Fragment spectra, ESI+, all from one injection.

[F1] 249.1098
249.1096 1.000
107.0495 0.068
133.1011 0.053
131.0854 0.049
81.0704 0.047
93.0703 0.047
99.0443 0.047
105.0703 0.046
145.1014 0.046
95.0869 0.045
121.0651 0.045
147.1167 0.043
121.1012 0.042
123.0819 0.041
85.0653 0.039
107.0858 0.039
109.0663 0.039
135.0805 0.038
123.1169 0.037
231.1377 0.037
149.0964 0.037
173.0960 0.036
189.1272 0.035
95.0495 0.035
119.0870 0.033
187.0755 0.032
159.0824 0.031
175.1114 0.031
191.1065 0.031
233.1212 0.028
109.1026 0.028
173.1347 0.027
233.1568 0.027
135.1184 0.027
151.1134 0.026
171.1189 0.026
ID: Best ion formula, uncertain: C12H18NaO4+. Estimated probability 0.61. Retention time: 3.4 min.
Fragment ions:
- 81.0704: C6H9+
- 85.0653: C5H9O+
- 93.0703: C7H9+
- 95.0495: C6H7O+
- 99.0443: C5H7O2+
- 105.0703: C8H9+
- 107.0495: C7H7O+
- 107.0858: C8H11+
- 121.0651: C8H9O+
- 121.1012: C9H13+
- 123.1169: C9H15+
- 131.0854: C10H11+
- 135.0805: C9H11O+
- 145.1014: C11H13+
- 147.1167: C11H15+
- 149.0964: C10H13O+
- 173.0960: C12H13O+ (loss of H5NaO3)
- 175.1114: C12H15O+ (loss of H3NaO3)
- 191.1065: C12H15O2+ (loss of H3NaO2)
- 249.1096: precursor

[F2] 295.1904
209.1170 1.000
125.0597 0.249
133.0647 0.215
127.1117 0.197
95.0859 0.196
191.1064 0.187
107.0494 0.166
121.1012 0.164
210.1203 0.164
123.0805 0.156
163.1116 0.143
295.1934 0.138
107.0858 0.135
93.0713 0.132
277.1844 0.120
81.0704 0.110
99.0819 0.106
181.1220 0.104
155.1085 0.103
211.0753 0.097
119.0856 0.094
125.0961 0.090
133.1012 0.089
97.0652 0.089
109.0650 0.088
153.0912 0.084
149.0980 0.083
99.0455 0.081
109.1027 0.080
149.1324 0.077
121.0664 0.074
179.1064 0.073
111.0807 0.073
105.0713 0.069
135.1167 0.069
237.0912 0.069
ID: Ion C17H27O4+, likely [M+H]+ of C17H26O4; structure open. Estimated probability 0.89. Retention time: 3.5 min.
Fragment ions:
- 81.0704: C6H9+
- 95.0859: C7H11+
- 97.0652: C6H9O+
- 107.0494: C7H7O+
- 107.0858: C8H11+
- 109.0650: C7H9O+
- 111.0807: C7H11O+
- 119.0856: C9H11+
- 121.1012: C9H13+
- 123.0805: C8H11O+
- 125.0597: C7H9O2+
- 125.0961: C8H13O+
- 127.1117: C8H15O+
- 133.0647: C9H9O+
- 135.1167: C10H15+
- 149.1324: C11H17+
- 153.0912: C9H13O2+
- 163.1116: C11H15O+
- 179.1064: C11H15O2+
- 181.1220: C11H17O2+
- 191.1064: C12H15O2+
- 209.1170: C12H17O3+ (loss of C5H10O)
- 295.1934: precursor

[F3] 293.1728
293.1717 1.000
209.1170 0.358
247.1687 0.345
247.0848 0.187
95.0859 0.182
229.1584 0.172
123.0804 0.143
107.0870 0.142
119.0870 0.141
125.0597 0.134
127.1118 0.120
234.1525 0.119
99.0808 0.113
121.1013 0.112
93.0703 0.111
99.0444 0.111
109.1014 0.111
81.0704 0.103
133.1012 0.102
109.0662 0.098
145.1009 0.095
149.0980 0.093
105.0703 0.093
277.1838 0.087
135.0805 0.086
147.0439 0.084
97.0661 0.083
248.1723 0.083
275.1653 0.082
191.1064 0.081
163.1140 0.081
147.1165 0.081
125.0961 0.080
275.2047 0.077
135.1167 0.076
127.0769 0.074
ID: Precursor loses CH2O2 to 247.1687. Low-mass fragments fit 147.1165 C11H15+, 145.1009 C11H13+, 135.1167 C10H15+, 125.0961 C8H13O+, 121.1013 C9H13+, 109.1014 C8H13+, 99.0808 C6H11O+, 99.0444 C5H7O2+, 95.0859 C7H11+, 93.0703 C7H9+, 81.0704 C6H9+. Retention time: 3.5 min.

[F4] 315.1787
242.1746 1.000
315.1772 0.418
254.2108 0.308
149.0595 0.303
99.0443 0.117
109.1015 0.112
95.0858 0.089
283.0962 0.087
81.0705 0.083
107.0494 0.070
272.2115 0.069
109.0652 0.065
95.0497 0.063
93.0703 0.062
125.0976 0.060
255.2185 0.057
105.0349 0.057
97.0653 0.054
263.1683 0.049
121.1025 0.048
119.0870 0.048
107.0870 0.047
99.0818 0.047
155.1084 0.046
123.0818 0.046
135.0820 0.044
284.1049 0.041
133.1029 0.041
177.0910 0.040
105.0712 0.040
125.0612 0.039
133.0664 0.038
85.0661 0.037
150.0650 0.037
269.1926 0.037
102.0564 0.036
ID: Best ion formula, uncertain: C14H28NaO6+. This ion alone may not settle the call. Retention time: 3.5 min.

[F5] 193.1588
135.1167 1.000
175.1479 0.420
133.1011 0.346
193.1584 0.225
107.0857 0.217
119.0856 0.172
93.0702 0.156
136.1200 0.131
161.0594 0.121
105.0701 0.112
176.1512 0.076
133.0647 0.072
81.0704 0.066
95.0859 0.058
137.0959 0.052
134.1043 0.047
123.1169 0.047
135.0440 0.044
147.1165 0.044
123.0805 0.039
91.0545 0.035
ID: Ion C13H21O+, likely [M+H]+ of C13H20O; structure open. Estimated probability 0.80. Retention time: 3.5 min.
Candidates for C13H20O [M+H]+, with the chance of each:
- Ionone, CC(=O)C=CC1C(C)=CCCC1(C)C 0.10
- 1-(3-methyl-6-prop-1-en-2-ylcyclohex-2-en-1-yl)propan-2-one, C=C(C)C1CCC(C)=CC1CC(C)=O 0.05
- pseudoionone, CC(=O)C=CC=C(C)CCC=C(C)C 0.04
- none of these 0.81
Fragment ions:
- 81.0704: C6H9+
- 93.0702: C7H9+
- 95.0859: C7H11+ (loss of C6H10O)
- 105.0701: C8H9+ (loss of C5H12O)
- 107.0857: C8H11+ (loss of C5H10O)
- 119.0856: C9H11+ (loss of C4H10O)
- 123.1169: C9H15+ (loss of C4H6O)
- 135.1167: C10H15+ (loss of C3H6O)
- 137.0959: C9H13O+ (loss of C4H8)
- 147.1165: C11H15+ (loss of C2H6O)
- 175.1479: C13H19+ (loss of H2O)
- 193.1584: precursor

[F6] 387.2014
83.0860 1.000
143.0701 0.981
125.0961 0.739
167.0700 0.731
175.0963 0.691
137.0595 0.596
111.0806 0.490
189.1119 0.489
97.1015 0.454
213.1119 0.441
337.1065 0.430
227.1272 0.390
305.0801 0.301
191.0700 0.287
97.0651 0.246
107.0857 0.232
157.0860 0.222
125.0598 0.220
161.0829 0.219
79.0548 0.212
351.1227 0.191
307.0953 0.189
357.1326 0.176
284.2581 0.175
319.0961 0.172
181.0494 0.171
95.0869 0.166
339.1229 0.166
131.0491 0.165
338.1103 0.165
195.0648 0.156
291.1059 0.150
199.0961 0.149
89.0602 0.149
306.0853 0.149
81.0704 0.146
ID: Candidate ion formulas, none certain: C19H31O8+ 0.65. Under C19H31O8+: main product ions: 291.1059 C12H19O8+, 227.1272 C12H19O4+, 213.1119 C11H17O4+, 199.0961 C10H15O4+, 195.0648 C10H11O4+, 191.0700 C11H11O3+, 189.1119 C9H17O4+, 181.0494 C9H9O4+, 175.0963 C8H15O4+, 167.0700 C9H11O3+, 157.0860 C8H13O3+, 143.0701 C7H11O3+, 137.0595 C8H9O2+, 131.0491 C9H7O+, 125.0961 C8H13O+, 125.0598 C7H9O2+, 111.0806 C7H11O+, 107.0857 C8H11+, 97.1015 C7H13+, 97.0651 C6H9O+, 89.0602 C4H9O2+, 83.0860 C6H11+, 81.0704 C6H9+, 79.0548 C6H7+. Retention time: 3.6 min.

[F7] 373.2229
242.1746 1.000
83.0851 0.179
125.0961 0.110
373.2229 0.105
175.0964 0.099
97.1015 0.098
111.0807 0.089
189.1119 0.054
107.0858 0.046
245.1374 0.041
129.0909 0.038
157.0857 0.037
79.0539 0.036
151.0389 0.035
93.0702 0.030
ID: Best ion formula, uncertain: C19H33O7+. A better scan would help confirm this. Retention time: 3.6 min.

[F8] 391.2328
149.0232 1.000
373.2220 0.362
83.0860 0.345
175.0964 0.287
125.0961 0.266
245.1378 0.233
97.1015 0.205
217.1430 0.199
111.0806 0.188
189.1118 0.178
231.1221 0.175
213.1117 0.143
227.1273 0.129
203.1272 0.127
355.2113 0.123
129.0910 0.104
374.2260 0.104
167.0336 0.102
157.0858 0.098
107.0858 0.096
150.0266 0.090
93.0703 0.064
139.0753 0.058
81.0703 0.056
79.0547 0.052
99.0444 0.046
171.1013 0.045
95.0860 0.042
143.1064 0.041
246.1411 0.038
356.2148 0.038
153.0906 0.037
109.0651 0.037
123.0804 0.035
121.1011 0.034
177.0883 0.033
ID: Best ion formula, uncertain: C19H35O8+. Retention time: 3.6 min.
Fragment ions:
- 79.0547: C6H7+
- 81.0703: C6H9+
- 83.0860: C6H11+
- 93.0703: C7H9+
- 95.0860: C7H11+
- 97.1015: C7H13+
- 99.0444: C5H7O2+
- 107.0858: C8H11+
- 111.0806: C7H11O+
- 125.0961: C8H13O+
- 129.0910: C7H13O2+
- 139.0753: C8H11O2+
- 143.1064: C8H15O2+
- 149.0232: C8H5O3+
- 157.0858: C8H13O3+
- 167.0336: C8H7O4+
- 171.1013: C9H15O3+
- 175.0964: C8H15O4+
- 189.1118: C9H17O4+
- 203.1272: C10H19O4+
- 213.1117: C11H17O4+
- 217.1430: C11H21O4+
- 227.1273: C12H19O4+
- 231.1221: C11H19O5+
- 245.1378: C12H21O5+
- 355.2113: C19H31O6+ (loss of 2 H2O)
- 373.2220: C19H33O7+ (loss of H2O)

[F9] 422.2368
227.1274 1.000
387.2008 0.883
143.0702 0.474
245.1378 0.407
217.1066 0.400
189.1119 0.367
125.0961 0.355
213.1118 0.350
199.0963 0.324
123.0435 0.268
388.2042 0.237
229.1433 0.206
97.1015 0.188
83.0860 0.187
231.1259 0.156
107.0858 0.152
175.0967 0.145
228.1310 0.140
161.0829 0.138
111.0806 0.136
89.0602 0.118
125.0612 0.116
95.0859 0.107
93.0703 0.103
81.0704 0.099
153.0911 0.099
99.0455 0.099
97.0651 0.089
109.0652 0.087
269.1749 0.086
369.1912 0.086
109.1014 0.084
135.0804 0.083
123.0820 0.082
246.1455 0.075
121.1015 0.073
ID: Best ion formula, uncertain: C19H36NO9+. Retention time: 3.6 min.
Fragment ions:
- 81.0704: C6H9+
- 83.0860: C6H11+
- 89.0602: C4H9O2+
- 93.0703: C7H9+
- 95.0859: C7H11+
- 97.0651: C6H9O+
- 97.1015: C7H13+
- 107.0858: C8H11+
- 109.0652: C7H9O+
- 109.1014: C8H13+
- 111.0806: C7H11O+
- 121.1015: C9H13+
- 123.0435: C7H7O2+
- 125.0961: C8H13O+
- 135.0804: C9H11O+
- 143.0702: C7H11O3+
- 153.0911: C9H13O2+
- 161.0829: C10H11NO+•
- 175.0967: C8H15O4+
- 189.1119: C9H17O4+
- 199.0963: C10H15O4+
- 213.1118: C11H17O4+
- 217.1066: C10H17O5+
- 227.1274: C12H19O4+
- 229.1433: C12H21O4+
- 231.1259: C14H17NO2+•
- 245.1378: C12H21O5+
- 269.1749: C15H25O4+
- 369.1912: C19H29O7+ (loss of 2 H2O + NH3)
- 387.2008: C19H31O8+ (loss of H2O + NH3)

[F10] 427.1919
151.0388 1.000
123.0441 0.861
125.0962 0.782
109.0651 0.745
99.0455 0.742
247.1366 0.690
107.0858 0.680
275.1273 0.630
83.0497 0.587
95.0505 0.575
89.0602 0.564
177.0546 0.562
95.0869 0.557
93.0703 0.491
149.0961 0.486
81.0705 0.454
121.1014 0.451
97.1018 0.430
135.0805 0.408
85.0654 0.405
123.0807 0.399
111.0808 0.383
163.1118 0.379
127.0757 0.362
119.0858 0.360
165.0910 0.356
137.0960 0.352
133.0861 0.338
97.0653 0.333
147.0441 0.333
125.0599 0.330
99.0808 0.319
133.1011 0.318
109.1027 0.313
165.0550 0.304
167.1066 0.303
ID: Low-mass fragments fit 149.0961 C10H13O+, 135.0805 C9H11O+, 127.0757 C7H11O2+, 125.0962 C8H13O+, 125.0599 C7H9O2+, 123.0807 C8H11O+, 123.0441 C7H7O2+, 121.1014 C9H13+, 119.0858 C9H11+, 111.0808 C7H11O+, 109.0651 C7H9O+, 107.0858 C8H11+, 99.0808 C6H11O+, 97.1018 C7H13+, 97.0653 C6H9O+, 93.0703 C7H9+, 89.0602 C4H9O2+, 85.0654 C5H9O+, 83.0497 C5H7O+, 81.0705 C6H9+. Commonly read as 89.0602 (polyethylene glycol unit), though other structures fit. Retention time: 3.6 min.

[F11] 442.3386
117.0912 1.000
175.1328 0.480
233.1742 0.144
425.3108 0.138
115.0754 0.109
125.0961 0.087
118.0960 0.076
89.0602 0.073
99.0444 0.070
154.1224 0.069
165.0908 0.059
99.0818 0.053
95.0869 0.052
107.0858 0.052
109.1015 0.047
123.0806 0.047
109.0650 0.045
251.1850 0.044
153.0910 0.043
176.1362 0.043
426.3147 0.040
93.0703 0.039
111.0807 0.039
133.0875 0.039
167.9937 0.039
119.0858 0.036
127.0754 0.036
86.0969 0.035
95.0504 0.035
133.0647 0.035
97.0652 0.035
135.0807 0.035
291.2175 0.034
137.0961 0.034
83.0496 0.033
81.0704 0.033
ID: [M+NH4]+ of C21H44O8; probably PPG (7), CC(O)COC(C)COC(C)COC(C)COC(C)COC(C)COC(C)CO or a near isomer. Class: Organooxygen compounds. Estimated probability 0.81. Retention time: 3.6 min.
Candidates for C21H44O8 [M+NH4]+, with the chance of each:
- PPG (7), CC(O)COC(C)COC(C)COC(C)COC(C)COC(C)COC(C)CO 0.44
- OCCCOCCCOCCCOCCCOCCCOCCCOCCCO 0.10
- CC(O)COCC(C)OCC(C)OCC(C)OCC(C)OCC(C)OCC(C)O 0.07
- none of these 0.39
Fragment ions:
- 89.0602: C4H9O2+
- 99.0444: C5H7O2+
- 107.0858: C8H11+
- 109.0650: C7H9O+
- 109.1015: C8H13+
- 115.0754: C6H11O2+
- 117.0912: C6H13O2+
- 123.0806: C8H11O+
- 125.0961: C8H13O+
- 153.0910: C9H13O2+
- 154.1224: C9H16NO+
- 165.0908: C10H13O2+
- 175.1328: C9H19O3+
- 233.1742: C12H25O4+
- 251.1850: C12H27O5+
- 425.3108: C21H45O8+ (loss of NH3)

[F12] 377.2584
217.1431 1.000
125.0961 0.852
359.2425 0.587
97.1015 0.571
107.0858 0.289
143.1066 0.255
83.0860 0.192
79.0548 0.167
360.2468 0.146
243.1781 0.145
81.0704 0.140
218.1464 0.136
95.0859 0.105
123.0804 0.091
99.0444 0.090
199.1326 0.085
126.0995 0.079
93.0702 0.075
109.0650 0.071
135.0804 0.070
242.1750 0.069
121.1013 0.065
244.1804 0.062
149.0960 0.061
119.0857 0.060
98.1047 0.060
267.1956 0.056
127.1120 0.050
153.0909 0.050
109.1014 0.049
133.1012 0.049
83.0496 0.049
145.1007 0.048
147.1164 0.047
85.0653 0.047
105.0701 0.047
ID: Low-mass fragments fit 127.1120 C8H15O+, 125.0961 C8H13O+, 121.1013 C9H13+, 119.0857 C9H11+, 109.0650 C7H9O+, 107.0858 C8H11+, 99.0444 C5H7O2+, 97.1015 C7H13+, 95.0859 C7H11+, 93.0702 C7H9+, 83.0860 C6H11+, 81.0704 C6H9+, 79.0548 C6H7+. Retention time: 3.6 min.

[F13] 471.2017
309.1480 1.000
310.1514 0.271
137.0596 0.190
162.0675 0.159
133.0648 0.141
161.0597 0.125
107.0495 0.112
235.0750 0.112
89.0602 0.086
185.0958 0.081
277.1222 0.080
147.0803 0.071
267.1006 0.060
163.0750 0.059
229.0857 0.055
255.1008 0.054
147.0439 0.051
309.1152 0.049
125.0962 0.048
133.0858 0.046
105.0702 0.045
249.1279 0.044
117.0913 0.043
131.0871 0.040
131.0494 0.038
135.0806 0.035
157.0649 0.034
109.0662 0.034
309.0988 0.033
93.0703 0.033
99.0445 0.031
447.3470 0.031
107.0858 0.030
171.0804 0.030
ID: Best ion formula, uncertain: C26H31O8+. Estimated probability 0.75. Retention time: 3.6 min.
Fragment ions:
- 89.0602: C4H9O2+
- 105.0702: C8H9+
- 107.0495: C7H7O+
- 117.0913: C6H13O2+
- 125.0962: C8H13O+
- 133.0648: C9H9O+
- 137.0596: C8H9O2+
- 147.0439: C9H7O2+
- 147.0803: C10H11O+
- 161.0597: C10H9O2+
- 162.0675: C10H10O2+•
- 163.0750: C10H11O2+
- 185.0958: C13H13O+
- 229.0857: C14H13O3+
- 235.0750: C16H11O2+
- 249.1279: C18H17O+
- 255.1008: C16H15O3+
- 267.1006: C17H15O3+
- 277.1222: C19H17O2+
- 309.1480: C20H21O3+

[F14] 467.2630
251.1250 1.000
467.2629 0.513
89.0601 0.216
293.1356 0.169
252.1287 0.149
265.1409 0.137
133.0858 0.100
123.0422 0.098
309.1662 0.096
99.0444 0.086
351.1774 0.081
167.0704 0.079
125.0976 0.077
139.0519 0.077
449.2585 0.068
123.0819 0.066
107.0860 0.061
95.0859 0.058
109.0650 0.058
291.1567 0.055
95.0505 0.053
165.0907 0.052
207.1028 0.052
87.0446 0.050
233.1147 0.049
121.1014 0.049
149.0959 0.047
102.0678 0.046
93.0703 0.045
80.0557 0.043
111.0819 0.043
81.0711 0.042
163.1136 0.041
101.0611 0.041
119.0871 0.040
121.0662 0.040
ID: Best ion formula, uncertain: C25H39O8+. A better scan would help confirm this. Some main peaks are unassigned, so the spectrum may be mixed. Retention time: 3.6 min.

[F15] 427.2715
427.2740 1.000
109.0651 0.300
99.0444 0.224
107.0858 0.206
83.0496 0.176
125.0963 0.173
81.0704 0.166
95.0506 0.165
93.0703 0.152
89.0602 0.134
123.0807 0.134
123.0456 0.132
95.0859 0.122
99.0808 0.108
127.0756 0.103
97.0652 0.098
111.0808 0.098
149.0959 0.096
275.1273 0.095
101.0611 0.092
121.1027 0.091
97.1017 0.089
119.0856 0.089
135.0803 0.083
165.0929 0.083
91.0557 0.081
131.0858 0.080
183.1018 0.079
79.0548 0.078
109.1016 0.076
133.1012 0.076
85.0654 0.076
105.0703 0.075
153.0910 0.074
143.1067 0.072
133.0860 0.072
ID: Low-mass fragments fit 143.1067 C8H15O2+, 131.0858 C10H11+, 127.0756 C7H11O2+, 125.0963 C8H13O+, 123.0807 C8H11O+, 119.0856 C9H11+, 111.0808 C7H11O+, 109.1016 C8H13+, 109.0651 C7H9O+, 107.0858 C8H11+, 105.0703 C8H9+, 99.0808 C6H11O+, 99.0444 C5H7O2+, 97.1017 C7H13+, 97.0652 C6H9O+, 95.0859 C7H11+, 93.0703 C7H9+, 89.0602 C4H9O2+, 85.0654 C5H9O+, 83.0496 C5H7O+, 81.0704 C6H9+, 79.0548 C6H7+. Commonly read as 89.0602 (polyethylene glycol unit), though other structures fit. Retention time: 3.6 min.

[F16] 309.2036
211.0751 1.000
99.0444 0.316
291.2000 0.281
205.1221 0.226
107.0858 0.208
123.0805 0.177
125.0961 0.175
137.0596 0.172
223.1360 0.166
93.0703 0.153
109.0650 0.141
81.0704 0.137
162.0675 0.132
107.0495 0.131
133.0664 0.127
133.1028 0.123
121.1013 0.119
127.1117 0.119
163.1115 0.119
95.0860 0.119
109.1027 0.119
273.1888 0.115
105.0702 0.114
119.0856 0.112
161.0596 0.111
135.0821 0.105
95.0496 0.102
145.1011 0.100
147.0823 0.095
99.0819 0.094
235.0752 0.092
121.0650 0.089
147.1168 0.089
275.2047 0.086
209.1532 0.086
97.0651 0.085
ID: Ion C18H29O4+, likely [M+H]+ of C18H28O4; structure open. Estimated probability 0.82. Retention time: 3.6 min.
Fragment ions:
- 81.0704: C6H9+
- 93.0703: C7H9+
- 95.0496: C6H7O+
- 95.0860: C7H11+
- 97.0651: C6H9O+
- 99.0444: C5H7O2+
- 105.0702: C8H9+
- 107.0495: C7H7O+
- 107.0858: C8H11+
- 109.0650: C7H9O+
- 119.0856: C9H11+
- 121.0650: C8H9O+
- 121.1013: C9H13+
- 123.0805: C8H11O+
- 125.0961: C8H13O+
- 127.1117: C8H15O+
- 137.0596: C8H9O2+
- 145.1011: C11H13+
- 147.1168: C11H15+
- 161.0596: C10H9O2+
- 162.0675: C10H10O2+•
- 163.1115: C11H15O+
- 205.1221: C13H17O2+
- 209.1532: C13H21O2+

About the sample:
Listed for the study as a whole: Homo sapiens, environmental samples
Acquired on: Orbitrap (Q-Exactive)
Preparation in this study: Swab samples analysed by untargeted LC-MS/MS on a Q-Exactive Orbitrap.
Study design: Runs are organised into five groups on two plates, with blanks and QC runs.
Material: swab
